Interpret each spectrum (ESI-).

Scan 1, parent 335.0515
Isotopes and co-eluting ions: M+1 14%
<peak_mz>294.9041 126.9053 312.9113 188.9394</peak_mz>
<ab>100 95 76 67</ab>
Likely inorganic or metal-containing ion. (p = 0.80). Observed at 5.2 min.

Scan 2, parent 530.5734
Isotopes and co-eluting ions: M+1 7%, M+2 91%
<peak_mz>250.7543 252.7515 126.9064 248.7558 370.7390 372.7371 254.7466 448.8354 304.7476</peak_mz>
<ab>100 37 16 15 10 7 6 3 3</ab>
Likely inorganic or metal-containing ion. (p = 0.80). Observed at 5.7 min.

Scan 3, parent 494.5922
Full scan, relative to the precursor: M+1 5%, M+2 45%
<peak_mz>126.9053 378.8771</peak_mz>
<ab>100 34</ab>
Likely inorganic or metal-containing ion. A better scan would help confirm this. (p = 0.78). Observed at 5.3 min.

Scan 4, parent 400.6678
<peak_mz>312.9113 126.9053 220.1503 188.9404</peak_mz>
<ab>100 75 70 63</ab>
Likely inorganic or metal-containing ion. A better scan would help confirm this. (p = 0.78). Observed at 5.7 min.

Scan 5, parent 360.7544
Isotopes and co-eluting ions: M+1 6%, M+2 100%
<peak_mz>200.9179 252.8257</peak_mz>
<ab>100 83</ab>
Likely inorganic or metal-containing ion. A better scan would help confirm this. (p = 0.78). Observed at 6.0 min.

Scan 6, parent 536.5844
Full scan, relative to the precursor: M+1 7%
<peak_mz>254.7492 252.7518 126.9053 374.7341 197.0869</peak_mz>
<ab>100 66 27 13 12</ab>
Likely inorganic or metal-containing ion. (p = 0.80). Observed at 5.8 min.

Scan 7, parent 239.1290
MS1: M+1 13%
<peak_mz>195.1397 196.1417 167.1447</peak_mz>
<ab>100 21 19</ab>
Losses from the precursor: CO2 to 195.1397. Main product ions: 195.1397 C12H19O2-, 167.1447 C11H19O-. Ion C13H19O4-, likely [M-H]- of C13H20O4; structure open. (p = 0.89). Observed at 6.0 min.
Chance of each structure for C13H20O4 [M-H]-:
  2-oxo-8-propan-2-yl-1-oxaspiro[4.5]decane-3-carboxylic acid, CC(C)C1CCC2(CC1)CC(C(=O)O)C(=O)O2: 0.15
  Deoxysporothric acid, C=C(C(=O)O)C1CC(CCCCCC)OC1=O: 0.04
  2-cyclohexyl-3-propan-2-ylbut-2-enedioic acid, CC(C)C(C(=O)O)=C(C(=O)O)C1CCCCC1: 0.04
  none of these: 0.77

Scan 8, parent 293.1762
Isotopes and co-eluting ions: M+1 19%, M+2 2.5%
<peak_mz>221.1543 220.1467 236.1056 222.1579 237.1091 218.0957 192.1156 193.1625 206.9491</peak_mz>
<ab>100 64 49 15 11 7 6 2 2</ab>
[M-H]- of C17H26O4; a weak lead is CC(C)(C)C1=CC(O)(CCC(=O)O)C=C(C(C)(C)C)C1=O or something close to it. (p = 0.51). Observed at 5.5 min.
Chance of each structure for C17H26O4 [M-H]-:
  CC(C)(C)C1=CC(O)(CCC(=O)O)C=C(C(C)(C)C)C1=O: 0.44
  2-(3,5-ditert-butyl-4-hydroxyphenoxy)propanoic acid, CC(Oc1cc(C(C)(C)C)c(O)c(C(C)(C)C)c1)C(=O)O: 0.10
  none of these: 0.46

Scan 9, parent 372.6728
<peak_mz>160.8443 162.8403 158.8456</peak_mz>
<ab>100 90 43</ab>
Likely inorganic or metal-containing ion. A better scan would help confirm this. (p = 0.78). Observed at 5.3 min.

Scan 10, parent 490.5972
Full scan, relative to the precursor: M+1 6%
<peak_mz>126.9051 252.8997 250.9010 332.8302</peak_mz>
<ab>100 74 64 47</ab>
Likely inorganic or metal-containing ion. A better scan would help confirm this. (p = 0.78). Observed at 5.4 min.

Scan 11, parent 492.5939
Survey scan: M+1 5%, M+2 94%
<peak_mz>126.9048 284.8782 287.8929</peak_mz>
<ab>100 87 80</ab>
Likely inorganic or metal-containing ion. A better scan would help confirm this. (p = 0.78). Observed at 5.3 min.

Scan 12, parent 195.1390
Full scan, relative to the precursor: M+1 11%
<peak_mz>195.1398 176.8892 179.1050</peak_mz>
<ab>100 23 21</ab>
Ion formula C12H19O2-; adduct and structure open. A better scan would help confirm this. Observed at 6.0 min.

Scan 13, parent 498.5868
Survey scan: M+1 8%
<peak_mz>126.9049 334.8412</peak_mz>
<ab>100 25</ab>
Likely inorganic or metal-containing ion. A better scan would help confirm this. (p = 0.78). Observed at 5.6 min.

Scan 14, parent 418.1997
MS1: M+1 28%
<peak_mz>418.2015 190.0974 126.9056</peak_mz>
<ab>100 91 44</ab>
Ion C22H24N7O2-, likely [M-H]- of C22H25N7O2; structure open. A better scan would help confirm this. (p = 0.71). Observed at 5.3 min.
Chance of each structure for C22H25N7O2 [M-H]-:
  Cn1cc(-c2[nH]c3cc(NC(=O)C(N)C4CCCCC4)cc4c3c2C=NNC4=O)cn1: 0.28
  none of these: 0.72

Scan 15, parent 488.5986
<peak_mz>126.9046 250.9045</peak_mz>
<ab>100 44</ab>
Likely inorganic or metal-containing ion. A better scan would help confirm this. (p = 0.78). Observed at 5.5 min.

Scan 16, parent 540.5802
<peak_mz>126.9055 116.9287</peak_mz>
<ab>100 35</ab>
Likely inorganic or metal-containing ion. A better scan would help confirm this. (p = 0.78). Observed at 5.7 min.

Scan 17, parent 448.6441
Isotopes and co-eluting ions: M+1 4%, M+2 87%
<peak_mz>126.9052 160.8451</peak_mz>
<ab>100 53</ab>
Likely inorganic or metal-containing ion. A better scan would help confirm this. (p = 0.78). Observed at 5.4 min.

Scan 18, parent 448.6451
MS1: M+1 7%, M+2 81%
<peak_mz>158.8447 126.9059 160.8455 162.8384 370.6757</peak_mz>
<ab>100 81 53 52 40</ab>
Likely inorganic or metal-containing ion. A better scan would help confirm this. (p = 0.78). Observed at 5.4 min.

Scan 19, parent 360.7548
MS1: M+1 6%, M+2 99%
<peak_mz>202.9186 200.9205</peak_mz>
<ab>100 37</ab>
Likely inorganic or metal-containing ion. A better scan would help confirm this. (p = 0.78). Observed at 6.0 min.

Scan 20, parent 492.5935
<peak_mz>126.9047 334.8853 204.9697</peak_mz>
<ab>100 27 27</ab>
Likely inorganic or metal-containing ion. A better scan would help confirm this. (p = 0.78). Observed at 5.2 min.

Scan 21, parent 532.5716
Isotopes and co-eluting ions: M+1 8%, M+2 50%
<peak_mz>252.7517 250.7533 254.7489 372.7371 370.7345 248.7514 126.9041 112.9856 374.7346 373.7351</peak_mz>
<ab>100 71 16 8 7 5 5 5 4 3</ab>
Likely inorganic or metal-containing ion. (p = 0.80). Observed at 5.8 min.

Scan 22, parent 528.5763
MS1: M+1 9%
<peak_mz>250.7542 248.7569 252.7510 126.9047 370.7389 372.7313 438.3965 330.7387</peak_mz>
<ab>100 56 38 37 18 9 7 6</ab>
Likely inorganic or metal-containing ion. (p = 0.80). Observed at 5.8 min.

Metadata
Organism: Asparagopsis taxiformis
Acquired on: Bruker timsTOF
Sampling year: 2022
Material: gametophyte thalli
Time: Winter
Sample: site: Shikmona
Title: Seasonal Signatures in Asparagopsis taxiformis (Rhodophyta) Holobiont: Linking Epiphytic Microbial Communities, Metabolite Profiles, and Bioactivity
